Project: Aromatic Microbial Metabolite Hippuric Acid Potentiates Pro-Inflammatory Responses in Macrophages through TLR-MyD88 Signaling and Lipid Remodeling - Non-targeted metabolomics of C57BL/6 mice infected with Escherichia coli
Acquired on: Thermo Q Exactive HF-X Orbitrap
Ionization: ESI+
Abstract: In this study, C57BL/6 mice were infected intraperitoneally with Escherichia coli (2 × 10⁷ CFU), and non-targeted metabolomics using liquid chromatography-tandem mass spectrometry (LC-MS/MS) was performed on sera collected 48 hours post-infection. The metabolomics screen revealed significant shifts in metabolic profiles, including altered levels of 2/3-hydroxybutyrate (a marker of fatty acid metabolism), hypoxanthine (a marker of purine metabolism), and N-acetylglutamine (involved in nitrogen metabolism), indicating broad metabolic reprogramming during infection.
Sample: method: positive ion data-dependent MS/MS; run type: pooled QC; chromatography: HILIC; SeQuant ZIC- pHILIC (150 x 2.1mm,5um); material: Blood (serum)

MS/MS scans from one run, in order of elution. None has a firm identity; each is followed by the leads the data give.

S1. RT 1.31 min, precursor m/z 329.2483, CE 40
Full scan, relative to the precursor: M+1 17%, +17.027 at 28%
67.055: I = 10 <C5H7+>; 79.054: I = 9 <C6H7+>
81.070: I = 12 <C6H9+>; 91.055: I = 17 <C7H7+>
93.070: I = 16 <C7H9+>; 95.086: I = 9 <C7H11+>
98.985: I = 29; 105.070: I = 13 <C8H9+>
107.086: I = 8 <C8H11+>; 117.070: I = 13 <C9H9+>
119.086: I = 13 <C9H11+>; 121.101: I = 9 <C9H13+>
131.086: I = 18 <C10H11+>; 133.102: I = 11 <C10H13+>
135.117: I = 7 <C10H15+>; 143.086: I = 5 <C11H11+>
145.102: I = 14 <C11H13+>; 159.118: I = 10 <C12H15+>
171.118: I = 6 <C13H15+>; 173.134: I = 8 <C13H17+>
311.237: I = 7 <C22H31O+ (H2O lost)>; 329.247: I = 100 <C22H33O2+ precursor>
What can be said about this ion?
Composition C22H33O2+; not identified further.

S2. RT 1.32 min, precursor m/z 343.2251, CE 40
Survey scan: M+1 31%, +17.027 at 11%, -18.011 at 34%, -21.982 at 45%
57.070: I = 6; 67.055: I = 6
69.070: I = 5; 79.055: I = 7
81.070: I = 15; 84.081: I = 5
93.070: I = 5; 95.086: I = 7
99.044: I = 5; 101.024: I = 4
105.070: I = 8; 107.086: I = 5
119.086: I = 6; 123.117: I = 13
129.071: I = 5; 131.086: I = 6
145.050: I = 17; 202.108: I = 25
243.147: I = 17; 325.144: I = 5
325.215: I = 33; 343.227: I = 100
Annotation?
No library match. No formula scored well. Losses from the precursor: H2O to 325.215. Small ions: 145.050 C6H9O4+, 131.086 C10H11+, 129.071 C10H9+, 123.117 C9H15+, 119.086 C9H11+, 107.086 C8H11+, 105.070 C8H9+, 101.024 C4H5O3+, 99.044 C5H7O2+, 95.086 C7H11+, 93.070 C7H9+, 84.081 C5H10N+, 81.070 C6H9+, 79.055 C6H7+, 69.070 C5H9+, 67.055 C5H7+, 57.070 C4H9+. Often a marker: 84.081 (lysine or pipecolate immonium); isomers are possible.

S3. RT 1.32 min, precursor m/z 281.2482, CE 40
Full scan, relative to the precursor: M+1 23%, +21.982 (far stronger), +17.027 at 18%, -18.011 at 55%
55.055: I = 26 <C4H7+>; 57.070: I = 38 <C4H9+>
67.055: I = 40 <C5H7+>; 69.070: I = 46 <C5H9+>
71.086: I = 24 <C5H11+>; 73.047: I = 51
81.070: I = 76 <C6H9+>; 83.086: I = 45 <C6H11+>
91.057: I = 21; 93.070: I = 23 <C7H9+>
95.086: I = 75 <C7H11+>; 97.101: I = 36 <C7H13+>
109.102: I = 46 <C8H13+>; 123.117: I = 22 <C9H15+>
167.144: I = 23 <C11H19O+>; 193.123: I = 65
235.170: I = 75; 245.227: I = 21 <C18H29+ (2 H2O lost)>
263.165: I = 76; 263.237: I = 24 <C18H31O+ (H2O lost)>
267.000: I = 100; 281.250: I = 23 <C18H33O2+ precursor>
What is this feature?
Composition C18H33O2+; not identified further.

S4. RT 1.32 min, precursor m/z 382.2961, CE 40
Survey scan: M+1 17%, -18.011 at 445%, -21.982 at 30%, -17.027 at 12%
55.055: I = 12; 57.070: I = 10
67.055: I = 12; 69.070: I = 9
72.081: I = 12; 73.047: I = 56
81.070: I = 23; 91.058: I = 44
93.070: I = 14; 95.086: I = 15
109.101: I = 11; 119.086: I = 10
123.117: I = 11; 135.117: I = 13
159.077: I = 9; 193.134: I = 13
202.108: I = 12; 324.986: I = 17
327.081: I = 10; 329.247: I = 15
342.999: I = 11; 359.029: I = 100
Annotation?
Reads as siloxane background ion.

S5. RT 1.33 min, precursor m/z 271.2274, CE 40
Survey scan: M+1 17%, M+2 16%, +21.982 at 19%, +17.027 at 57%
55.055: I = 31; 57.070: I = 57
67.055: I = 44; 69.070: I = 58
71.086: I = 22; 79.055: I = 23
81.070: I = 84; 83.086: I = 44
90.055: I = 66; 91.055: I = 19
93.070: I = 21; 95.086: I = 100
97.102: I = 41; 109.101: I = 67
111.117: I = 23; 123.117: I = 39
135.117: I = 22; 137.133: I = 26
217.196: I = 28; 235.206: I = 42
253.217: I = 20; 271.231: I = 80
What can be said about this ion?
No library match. No formula scored well. Losses from the precursor: H2O to 253.217, 2 H2O to 235.206, 3 H2O to 217.196. Small ions: 137.133 C10H17+, 123.117 C9H15+, 111.117 C8H15+, 109.101 C8H13+, 97.102 C7H13+, 95.086 C7H11+, 83.086 C6H11+, 81.070 C6H9+, 71.086 C5H11+, 69.070 C5H9+, 67.055 C5H7+, 57.070 C4H9+, 55.055 C4H7+.

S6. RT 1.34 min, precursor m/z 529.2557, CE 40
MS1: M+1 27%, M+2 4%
72.045: I = 25 <C3H6NO+>; 87.044: I = 1
88.040: I = 1; 107.049: I = 31 <C7H7O+>
121.065: I = 1; 141.066: I = 22 <C6H9N2O2+>
147.081: I = 2; 149.060: I = 7 <C9H9O2+>
159.077: I = 100 <C6H11N2O3+>; 163.112: I = 10 <C11H15O+>
177.087: I = 1; 192.102: I = 1
193.086: I = 1; 205.123: I = 2
307.129: I = 63 <C15H19N2O5+>; 325.140: I = 8 <C15H21N2O6+>
363.192: I = 2; 455.182: I = 7 <C24H27N2O7+ (C4H10O lost)>
473.193: I = 3; 511.245: I = 3
Identity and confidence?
C28H37N2O8+; most likely C28H36N2O8 as [M+H]+. No structure assigned.
Structure candidates for C28H36N2O8 [M+H]+, most likely first: CC(C)(C)c1cc(CCC(=O)OCCNC(=O)C(=O)NCCOC(=O)CCc2ccc(O)cc2)ccc1O (in silico), p=0.19; not listed, p=0.81

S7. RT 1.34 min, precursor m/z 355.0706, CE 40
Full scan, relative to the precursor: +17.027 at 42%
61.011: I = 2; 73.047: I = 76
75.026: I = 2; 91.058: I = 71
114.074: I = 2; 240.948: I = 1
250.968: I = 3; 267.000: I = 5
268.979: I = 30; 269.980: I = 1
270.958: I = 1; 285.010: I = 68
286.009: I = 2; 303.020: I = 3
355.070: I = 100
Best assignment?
Reads as siloxane background ion.

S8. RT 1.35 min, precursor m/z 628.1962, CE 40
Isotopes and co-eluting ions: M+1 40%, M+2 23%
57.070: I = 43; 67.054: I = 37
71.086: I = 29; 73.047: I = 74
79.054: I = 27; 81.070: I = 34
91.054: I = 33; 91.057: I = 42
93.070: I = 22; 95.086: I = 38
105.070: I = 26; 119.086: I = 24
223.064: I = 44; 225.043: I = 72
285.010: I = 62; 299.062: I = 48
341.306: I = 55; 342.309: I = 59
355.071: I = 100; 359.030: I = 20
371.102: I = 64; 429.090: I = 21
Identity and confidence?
Reads as siloxane background ion. A better scan would help confirm this.

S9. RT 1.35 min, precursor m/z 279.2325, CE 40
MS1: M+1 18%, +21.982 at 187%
55.055: I = 4 <C4H7+>; 57.070: I = 11 <C4H9+>
67.055: I = 47 <C5H7+>; 69.070: I = 6 <C5H9+>
79.055: I = 9 <C6H7+>; 81.070: I = 62 <C6H9+>
83.086: I = 5 <C6H11+>; 93.070: I = 10 <C7H9+>
95.086: I = 48 <C7H11+>; 107.086: I = 6 <C8H11+>
109.102: I = 17 <C8H13+>; 121.101: I = 9 <C9H13+>
123.117: I = 14 <C9H15+>; 133.102: I = 5 <C10H13+>
135.117: I = 6 <C10H15+>; 137.133: I = 11 <C10H17+>
147.117: I = 4 <C11H15+>; 149.024: I = 100
149.133: I = 4 <C11H17+>; 173.133: I = 5
261.223: I = 4 <C18H29O+ (H2O lost)>; 279.233: I = 65 <C18H31O2+ precursor>
What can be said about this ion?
Composition C18H31O2+; not identified further. Likely class: Fatty Acyls.

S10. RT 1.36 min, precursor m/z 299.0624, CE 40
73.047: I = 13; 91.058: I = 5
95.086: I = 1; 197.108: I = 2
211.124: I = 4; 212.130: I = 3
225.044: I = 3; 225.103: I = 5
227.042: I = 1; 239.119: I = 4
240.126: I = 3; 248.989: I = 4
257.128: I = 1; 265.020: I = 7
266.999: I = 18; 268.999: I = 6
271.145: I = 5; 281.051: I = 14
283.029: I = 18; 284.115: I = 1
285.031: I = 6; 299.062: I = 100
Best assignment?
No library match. No formula scored well. Losses from the precursor: H2O to 281.051. Small ions: 95.086 C7H11+. The spectrum may be mixed.

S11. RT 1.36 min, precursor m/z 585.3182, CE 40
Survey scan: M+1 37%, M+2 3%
72.045: I = 23 <C3H6NO+>; 87.044: I = 1
88.040: I = 1; 102.092: I = 2
107.049: I = 23 <C7H7O+ hydroxybenzyl>; 121.065: I = 1
141.066: I = 22 <C6H9N2O2+>; 147.081: I = 3
149.060: I = 9 <C9H9O2+>; 159.077: I = 100 <C6H11N2O3+>
163.112: I = 16 <C11H15O+>; 177.087: I = 1
193.087: I = 1; 202.108: I = 1
205.123: I = 3; 299.139: I = 10 <C17H19N2O3+>
307.129: I = 66 <C15H19N2O5+>; 325.140: I = 10 <C15H21N2O6+>
363.192: I = 6 <C19H27N2O5+>; 455.182: I = 9 <C24H27N2O7+>
473.193: I = 20 <C24H29N2O8+>; 567.309: I = 2
Which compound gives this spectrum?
Likely CC(C)(C)c1cc(CCC(=O)OCCNC(=O)C(=O)NCCOC(=O)CCc2ccc(O)c(C(C)(C)C)c2)ccc1O (C32H44N2O8, [M+H]+).
Structure candidates for C32H44N2O8 [M+H]+, most likely first: CC(C)(C)c1cc(CCC(=O)OCCNC(=O)C(=O)NCCOC(=O)CCc2ccc(O)c(C(C)(C)C)c2)ccc1O, p=0.71; not listed, p=0.29

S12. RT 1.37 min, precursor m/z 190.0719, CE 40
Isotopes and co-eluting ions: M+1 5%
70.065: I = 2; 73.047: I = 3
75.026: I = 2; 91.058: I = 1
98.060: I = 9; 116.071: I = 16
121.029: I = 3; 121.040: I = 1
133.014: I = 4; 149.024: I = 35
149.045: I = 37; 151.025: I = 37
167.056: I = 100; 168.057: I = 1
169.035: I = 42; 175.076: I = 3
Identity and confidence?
Reads as siloxane background ion.

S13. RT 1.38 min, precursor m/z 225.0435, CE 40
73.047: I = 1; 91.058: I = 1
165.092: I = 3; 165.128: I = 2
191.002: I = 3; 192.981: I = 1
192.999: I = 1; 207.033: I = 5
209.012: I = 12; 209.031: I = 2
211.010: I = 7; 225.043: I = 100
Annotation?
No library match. No formula scored well. Losses from the precursor: H2O to 207.033. The spectrum may be mixed.

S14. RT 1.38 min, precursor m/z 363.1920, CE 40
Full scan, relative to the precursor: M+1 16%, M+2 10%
57.070: I = 1; 70.029: I = 1
72.045: I = 26 <C3H6NO+>; 81.070: I = 2
84.081: I = 2; 87.044: I = 3
88.039: I = 2; 97.040: I = 1
102.092: I = 3; 107.049: I = 2
113.071: I = 2; 123.117: I = 2
141.066: I = 34 <C6H9N2O2+>; 145.050: I = 1
147.081: I = 4 <C10H11O+>; 149.060: I = 6 <C9H9O2+>
159.077: I = 100 <C6H11N2O3+>; 163.112: I = 32 <C11H15O+>
202.108: I = 2; 249.149: I = 2
307.130: I = 14 <C15H19N2O5+ (C4H8 lost)>; 363.192: I = 19 <C19H27N2O5+ precursor>
Which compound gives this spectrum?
Ion formula probably C19H27N2O5+. This ion alone may not settle the call.

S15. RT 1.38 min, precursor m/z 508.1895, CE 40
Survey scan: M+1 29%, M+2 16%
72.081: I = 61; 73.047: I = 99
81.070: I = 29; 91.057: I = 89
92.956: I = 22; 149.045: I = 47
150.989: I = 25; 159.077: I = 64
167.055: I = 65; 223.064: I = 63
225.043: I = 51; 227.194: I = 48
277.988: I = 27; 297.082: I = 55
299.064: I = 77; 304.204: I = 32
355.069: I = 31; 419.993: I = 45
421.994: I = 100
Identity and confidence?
Reads as siloxane background ion.
